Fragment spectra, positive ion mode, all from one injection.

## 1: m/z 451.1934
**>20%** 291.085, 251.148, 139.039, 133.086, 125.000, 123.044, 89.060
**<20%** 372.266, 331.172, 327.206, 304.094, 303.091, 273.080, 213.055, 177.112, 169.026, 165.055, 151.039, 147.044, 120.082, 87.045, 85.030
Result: C16H36O12P+; most likely C16H35O12P as [M+H]+. No structure assigned. RT = 88 s.
Possible structures for C16H35O12P [M+H]+ (probability): O=P(O)(O)OCCOCCOCCOCCOCCOCCOCCOCCO (in silico), p=17% | other, p=83%
Peak formulas, by exact mass: 291.085 C8H20O9P+ | 213.055 C13H9O3+ | 169.026 C4H10O5P+ | 165.055 C9H9O3+ | 151.039 C8H7O3+ | 147.044 C9H7O2+ | 139.039 C7H7O3+ | 125.000 C2H6O4P+ | 123.044 C7H7O2+ | 89.060 C4H9O2+

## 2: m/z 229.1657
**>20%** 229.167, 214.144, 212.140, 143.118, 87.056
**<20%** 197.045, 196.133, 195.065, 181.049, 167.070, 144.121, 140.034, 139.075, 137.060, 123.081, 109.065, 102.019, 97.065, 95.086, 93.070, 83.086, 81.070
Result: C10H21N4O2+; most likely C10H20N4O2 as [M+H]+. No structure assigned. This scan alone may not settle the call. RT = 94 s.
Possible structures for C10H20N4O2 [M+H]+ (probability): NCCCCCCNC(=O)N1CCNC1=O (in silico), p=15% | O=C1NCCCCCCNC(=O)NCCN1 (in silico), p=4% | other, p=81%
Peak formulas, by exact mass: 229.167 C10H21N4O2+ precursor | 212.140 C10H18N3O2+ loss of NH3 | 196.133 C9H16N4O+• | 143.118 C7H15N2O+ loss of C3H6N2O | 139.075 C8H11O2+ loss of C2H10N4 | 123.081 C8H11O+ | 109.065 C7H9O+ | 97.065 C6H9O+ | 95.086 C7H11+ | 93.070 C7H9+ | 87.056 C3H7N2O+ | 83.086 C6H11+ | 81.070 C6H9+

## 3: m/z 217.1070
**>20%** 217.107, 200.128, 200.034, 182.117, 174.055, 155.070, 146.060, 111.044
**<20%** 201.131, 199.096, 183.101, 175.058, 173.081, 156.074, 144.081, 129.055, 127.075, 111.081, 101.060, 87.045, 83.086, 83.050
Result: The ion is C10H17O5+. This scan alone may not settle the call. Some main peaks are unassigned, so the spectrum may be mixed. RT = 103 s

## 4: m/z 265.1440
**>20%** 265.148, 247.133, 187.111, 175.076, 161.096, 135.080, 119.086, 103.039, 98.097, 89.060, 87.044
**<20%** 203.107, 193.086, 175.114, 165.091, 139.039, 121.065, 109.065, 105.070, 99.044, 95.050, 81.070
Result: Best ion formula, uncertain: C15H21O4+. This scan alone may not settle the call. RT = 98 s.
Peak formulas, by exact mass: 247.133 C15H19O3+ loss of H2O | 203.107 C13H15O2+ loss of C2H6O2 | 193.086 C11H13O3+ loss of C4H8O | 187.111 C13H15O+ loss of C2H6O3 | 175.076 C11H11O2+ loss of C4H10O2 | 165.091 C10H13O2+ | 161.096 C11H13O+ | 139.039 C7H7O3+ | 135.080 C9H11O+ | 121.065 C8H9O+ | 119.086 C9H11+ | 109.065 C7H9O+ | 105.070 C8H9+ | 103.039 C4H7O3+ | 99.044 C5H7O2+ | 95.050 C6H7O+ | 87.044 C4H7O2+ | 81.070 C6H9+

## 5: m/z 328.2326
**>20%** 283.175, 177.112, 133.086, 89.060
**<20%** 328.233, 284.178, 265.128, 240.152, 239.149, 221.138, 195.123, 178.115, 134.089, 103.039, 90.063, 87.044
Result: Tentatively CCOCCOCCOCCOCCOCCOCCO (C14H30O7, [M+NH4]+). Class: Organooxygen compounds. RT = 88 s.
Possible structures for C14H30O7 [M+NH4]+ (probability): CCOCCOCCOCCOCCOCCOCCO, p=62% | other, p=38%
Peak formulas, by exact mass: 328.233 C14H34NO7+ precursor | 283.175 C12H27O7+ loss of C2H7N | 239.149 C10H23O6+ loss of C4H11NO | 195.123 C8H19O5+ | 103.039 C4H7O3+ | 89.060 C4H9O2+

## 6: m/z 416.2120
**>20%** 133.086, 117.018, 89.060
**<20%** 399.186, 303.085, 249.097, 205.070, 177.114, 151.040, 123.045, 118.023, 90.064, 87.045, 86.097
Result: C16H34NO11+; most likely C16H30O11 as [M+NH4]+. No structure assigned. RT = 94 s.
Possible structures for C16H30O11 [M+NH4]+ (probability): O=C(O)C(=O)OCCOCCOCCOCCOCCOCCOCCO (in silico), p=19% | other, p=81%
Peak formulas, by exact mass: 399.186 C16H31O11+ loss of NH3 | 205.070 C8H13O6+ | 151.040 C8H7O3+ | 117.018 C4H5O4+ | 89.060 C4H9O2+

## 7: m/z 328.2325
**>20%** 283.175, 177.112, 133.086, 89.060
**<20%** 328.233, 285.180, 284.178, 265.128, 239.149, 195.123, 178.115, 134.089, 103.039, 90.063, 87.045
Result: Tentatively CCOCCOCCOCCOCCOCCOCCO (C14H30O7, [M+NH4]+). Class: Organooxygen compounds. RT = 93 s.
Possible structures for C14H30O7 [M+NH4]+ (probability): CCOCCOCCOCCOCCOCCOCCO, p=62% | other, p=38%
Peak formulas, by exact mass: 328.233 C14H34NO7+ precursor | 283.175 C12H27O7+ loss of C2H7N | 239.149 C10H23O6+ loss of C4H11NO | 195.123 C8H19O5+ | 103.039 C4H7O3+ | 89.060 C4H9O2+

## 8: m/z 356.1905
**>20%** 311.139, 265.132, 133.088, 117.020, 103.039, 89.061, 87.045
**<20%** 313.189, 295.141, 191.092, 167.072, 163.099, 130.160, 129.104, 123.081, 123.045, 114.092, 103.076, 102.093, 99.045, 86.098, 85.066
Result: Best ion formula, uncertain: C14H30NO9+. This scan alone may not settle the call. RT = 88 s.
Peak formulas, by exact mass: 265.132 C14H19NO4+• | 191.092 C8H15O5+ | 167.072 C9H11O3+ | 123.081 C8H11O+ | 103.076 C5H11O2+ | 103.039 C4H7O3+ | 99.045 C5H7O2+ | 87.045 C4H7O2+ | 85.066 C5H9O+

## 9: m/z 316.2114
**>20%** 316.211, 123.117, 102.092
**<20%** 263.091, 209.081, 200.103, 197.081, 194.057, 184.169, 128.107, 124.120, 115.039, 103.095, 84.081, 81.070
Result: C16H30NO5+; most likely C16H29NO5 as [M+H]+. No structure assigned. RT = 107 s.
Possible structures for C16H29NO5 [M+H]+ (probability): COC(=O)CCC(=O)OCCN1C(C)(C)CC(O)CC1(C)C, p=13% | other, p=87%
Peak formulas, by exact mass: 316.211 C16H30NO5+ precursor | 123.117 C9H15+ | 115.039 C5H7O3+ | 102.092 C5H12NO+ | 81.070 C6H9+

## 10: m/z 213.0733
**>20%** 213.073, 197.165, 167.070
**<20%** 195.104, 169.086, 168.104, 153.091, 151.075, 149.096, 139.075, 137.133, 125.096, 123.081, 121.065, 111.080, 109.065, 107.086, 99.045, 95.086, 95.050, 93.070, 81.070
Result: Best ion formula, uncertain: C8H14NaO5+. Another ion of the same compound would help confirm this. RT = 90 s

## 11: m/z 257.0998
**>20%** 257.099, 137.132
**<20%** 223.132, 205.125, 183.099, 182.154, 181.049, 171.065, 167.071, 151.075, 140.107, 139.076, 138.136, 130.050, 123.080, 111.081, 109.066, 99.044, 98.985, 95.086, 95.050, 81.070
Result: Best ion formula, uncertain: C10H18NaO6+. Another ion of the same compound would help confirm this. RT = 92 s.
Peak formulas, by exact mass: 257.099 C10H18NaO6+ precursor | 183.099 C8H16NaO3+ loss of C2H2O3 | 171.065 C8H11O4+ loss of C2H7NaO2 | 167.071 C9H11O3+ loss of CH7NaO3 | 151.075 C9H11O2+ | 139.076 C8H11O2+ | 123.080 C8H11O+ | 111.081 C7H11O+ | 99.044 C5H7O2+ | 95.086 C7H11+ | 81.070 C6H9+

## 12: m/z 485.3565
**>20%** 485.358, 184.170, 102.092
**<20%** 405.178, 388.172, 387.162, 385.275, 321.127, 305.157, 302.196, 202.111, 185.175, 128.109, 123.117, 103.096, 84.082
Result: Tentatively CC1(C)CC(OC(=O)CCC(=O)OC2CC(C)(C)N(CCO)C(C)(C)C2)CC(C)(C)N1CCO (C26H48N2O6, [M+H]+). RT = 97 s.
Possible structures for C26H48N2O6 [M+H]+ (probability): CC1(C)CC(OC(=O)CCC(=O)OC2CC(C)(C)N(CCO)C(C)(C)C2)CC(C)(C)N1CCO, p=70% | CCON1C(C)(C)CC(OC(=O)CCC(=O)OC2CC(C)(C)N(OCC)C(C)(C)C2)CC1(C)C, p=4% | other, p=26%
Peak formulas, by exact mass: 485.358 C26H49N2O6+ precursor | 385.275 C25H37O3+ | 302.196 C15H28NO5+ | 184.170 C11H22NO+ | 123.117 C9H15+ | 102.092 C5H12NO+

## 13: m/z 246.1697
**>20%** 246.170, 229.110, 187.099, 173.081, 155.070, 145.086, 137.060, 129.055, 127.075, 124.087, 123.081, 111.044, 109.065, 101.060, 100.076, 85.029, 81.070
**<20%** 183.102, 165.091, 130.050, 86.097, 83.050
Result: Best ion formula, uncertain: C12H24NO4+. RT = 95 s.
Peak formulas, by exact mass: 246.170 C12H24NO4+ precursor | 183.102 C10H15O3+ loss of C2H9NO | 173.081 C8H13O4+ loss of C4H11N | 165.091 C10H13O2+ loss of C2H11NO2 | 145.086 C7H13O3+ | 129.055 C6H9O3+ | 127.075 C7H11O2+ | 123.081 C8H11O+ | 111.044 C6H7O2+ | 109.065 C7H9O+ | 101.060 C5H9O2+ | 85.029 C4H5O2+ | 83.050 C5H7O+ | 81.070 C6H9+

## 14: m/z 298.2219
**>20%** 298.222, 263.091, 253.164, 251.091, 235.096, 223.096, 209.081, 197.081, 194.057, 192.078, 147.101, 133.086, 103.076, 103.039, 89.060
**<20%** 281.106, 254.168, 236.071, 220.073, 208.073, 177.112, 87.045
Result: C13H32NO6+; most likely C13H28O6 as [M+NH4]+. No structure assigned. Some main peaks are unassigned, so the spectrum may be mixed. RT = 109 s

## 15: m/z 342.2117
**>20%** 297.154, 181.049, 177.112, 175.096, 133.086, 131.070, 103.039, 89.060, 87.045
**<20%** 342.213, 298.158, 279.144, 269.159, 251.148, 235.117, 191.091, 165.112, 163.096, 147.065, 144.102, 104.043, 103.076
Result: [M+NH4]+ of C14H28O8; a weak lead is CCOC(=O)COCCOCCOCCOCCOCCO or something close to it. RT = 100 s.
Possible structures for C14H28O8 [M+NH4]+ (probability): CCOC(=O)COCCOCCOCCOCCOCCO, p=42% | other, p=58%
Peak formulas, by exact mass: 342.213 C14H32NO8+ precursor | 297.154 C12H25O8+ loss of C2H7N | 279.144 C12H23O7+ loss of C2H9NO | 181.049 C9H9O4+ | 175.096 C8H15O4+ | 165.112 C7H17O4+ | 163.096 C7H15O4+ | 147.065 C6H11O4+ | 131.070 C6H11O3+ | 103.076 C5H11O2+ | 103.039 C4H7O3+ | 89.060 C4H9O2+ | 87.045 C4H7O2+

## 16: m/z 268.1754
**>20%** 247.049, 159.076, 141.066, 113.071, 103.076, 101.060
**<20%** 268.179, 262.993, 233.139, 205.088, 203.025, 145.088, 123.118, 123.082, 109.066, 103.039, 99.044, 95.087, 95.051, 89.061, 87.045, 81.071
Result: C11H26NO6+; most likely C11H22O6 as [M+NH4]+. No structure assigned. Some main peaks are unassigned, so the spectrum may be mixed. RT = 90 s

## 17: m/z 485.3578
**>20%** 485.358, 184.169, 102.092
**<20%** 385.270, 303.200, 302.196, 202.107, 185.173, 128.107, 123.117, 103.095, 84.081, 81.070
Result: Likely CC1(C)CC(OC(=O)CCC(=O)OC2CC(C)(C)N(CCO)C(C)(C)C2)CC(C)(C)N1CCO (C26H48N2O6, [M+H]+). Class: Piperidines. RT = 91 s.
Possible structures for C26H48N2O6 [M+H]+ (probability): CC1(C)CC(OC(=O)CCC(=O)OC2CC(C)(C)N(CCO)C(C)(C)C2)CC(C)(C)N1CCO, p=72% | CCON1C(C)(C)CC(OC(=O)CCC(=O)OC2CC(C)(C)N(OCC)C(C)(C)C2)CC1(C)C, p=4% | other, p=24%
Peak formulas, by exact mass: 485.358 C26H49N2O6+ precursor | 302.196 C15H28NO5+ | 184.169 C11H22NO+ | 128.107 C7H14NO+ | 123.117 C9H15+ | 102.092 C5H12NO+ | 84.081 C5H10N+ tetrahydropyridinium (piperidine type)

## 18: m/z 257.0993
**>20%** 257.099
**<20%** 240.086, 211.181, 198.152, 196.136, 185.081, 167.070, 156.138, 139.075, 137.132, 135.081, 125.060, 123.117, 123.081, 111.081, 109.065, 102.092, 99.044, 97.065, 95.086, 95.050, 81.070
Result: Best ion formula, uncertain: C10H18NaO6+. Another ion of the same compound would help confirm this. RT = 103 s.
Peak formulas, by exact mass: 257.099 C10H18NaO6+ precursor | 185.081 C9H13O4+ loss of CH5NaO2 | 167.070 C9H11O3+ loss of CH7NaO3 | 139.075 C8H11O2+ | 135.081 C9H11O+ | 125.060 C7H9O2+ | 123.081 C8H11O+ | 111.081 C7H11O+ | 109.065 C7H9O+ | 99.044 C5H7O2+ | 97.065 C6H9O+ | 95.086 C7H11+ | 95.050 C6H7O+ | 81.070 C6H9+

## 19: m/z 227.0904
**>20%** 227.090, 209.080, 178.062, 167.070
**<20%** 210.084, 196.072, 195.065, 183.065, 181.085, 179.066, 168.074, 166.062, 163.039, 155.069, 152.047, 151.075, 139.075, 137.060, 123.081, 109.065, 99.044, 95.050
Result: C11H15O5+; most likely C11H14O5 as [M+H]+. No structure assigned. RT = 107 s.
Peak formulas, by exact mass: 227.090 C11H15O5+ precursor | 209.080 C11H13O4+ loss of H2O | 195.065 C10H11O4+ loss of CH4O | 183.065 C9H11O4+ loss of C2H4O | 181.085 C10H13O3+ loss of CH2O2 | 178.062 C10H10O3+• | 167.070 C9H11O3+ loss of C2H4O2 | 166.062 C9H10O3+• | 163.039 C9H7O3+ loss of C2H8O2 | 151.075 C9H11O2+ loss of C2H4O3 | 139.075 C8H11O2+ loss of C3H4O3 | 137.060 C8H9O2+ loss of C3H6O3 | 123.081 C8H11O+ | 109.065 C7H9O+ | 99.044 C5H7O2+ | 95.050 C6H7O+

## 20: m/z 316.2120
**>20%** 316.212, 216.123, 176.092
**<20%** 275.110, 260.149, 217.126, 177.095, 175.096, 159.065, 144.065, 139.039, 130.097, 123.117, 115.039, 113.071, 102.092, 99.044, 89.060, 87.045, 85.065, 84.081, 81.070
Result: Tentatively COC(=O)CCC(=O)OCCN1C(C)(C)CC(O)CC1(C)C (C16H29NO5, [M+H]+). RT = 89 s.
Possible structures for C16H29NO5 [M+H]+ (probability): COC(=O)CCC(=O)OCCN1C(C)(C)CC(O)CC1(C)C, p=62% | C=C(CC(=O)OC)OOCCN1C(C)(C)CC(O)CC1(C)C, p=6% | COC(=O)CCC(=O)OCCN1C(C)(C)CCC(O)C1(C)C, p=3% | other, p=29%
Peak formulas, by exact mass: 316.212 C16H30NO5+ precursor | 216.123 C10H18NO4+ | 176.092 C7H14NO4+ | 175.096 C8H15O4+ | 159.065 C7H11O4+ | 123.117 C9H15+ | 115.039 C5H7O3+ | 102.092 C5H12NO+ | 99.044 C5H7O2+ | 87.045 C4H7O2+ | 85.065 C5H9O+

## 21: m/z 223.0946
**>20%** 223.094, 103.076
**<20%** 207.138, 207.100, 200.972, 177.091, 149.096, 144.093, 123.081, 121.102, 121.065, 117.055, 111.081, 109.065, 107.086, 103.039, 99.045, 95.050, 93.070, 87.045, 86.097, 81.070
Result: Low-mass fragments fit 149.096 C10H13O+, 123.081 C8H11O+, 121.102 C9H13+, 117.055 C5H9O3+, 111.081 C7H11O+, 109.065 C7H9O+, 107.086 C8H11+, 103.076 C5H11O2+, 103.039 C4H7O3+, 99.045 C5H7O2+, 95.050 C6H7O+, 93.070 C7H9+, 87.045 C4H7O2+, 86.097 C5H12N+, 81.070 C6H9+. No confident formula. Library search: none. RT = 87 s

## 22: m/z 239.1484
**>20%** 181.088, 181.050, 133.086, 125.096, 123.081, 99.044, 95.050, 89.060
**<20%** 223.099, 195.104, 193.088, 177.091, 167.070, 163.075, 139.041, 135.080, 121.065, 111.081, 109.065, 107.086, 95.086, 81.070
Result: Best ion formula, uncertain: C10H23O6+. This scan alone may not settle the call. RT = 96 s.
Possible structures for C10H22O6 [M+H]+ (probability): pentaethylene glycol, OCCOCCOCCOCCOCCO, p=29% | other, p=71%
Peak formulas, by exact mass: 135.080 C9H11O+ | 125.096 C8H13O+ | 123.081 C8H11O+ | 121.065 C8H9O+ | 111.081 C7H11O+ | 109.065 C7H9O+ | 107.086 C8H11+ | 99.044 C5H7O2+ | 95.086 C7H11+ | 95.050 C6H7O+ | 89.060 C4H9O2+ | 81.070 C6H9+

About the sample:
Organism or sample type: Homo sapiens
Instrument: Q Exactive
Preparation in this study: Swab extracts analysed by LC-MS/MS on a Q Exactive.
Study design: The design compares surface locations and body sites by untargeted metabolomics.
Material: skin swab
Area: left
Project: MS Human habitat Group 3
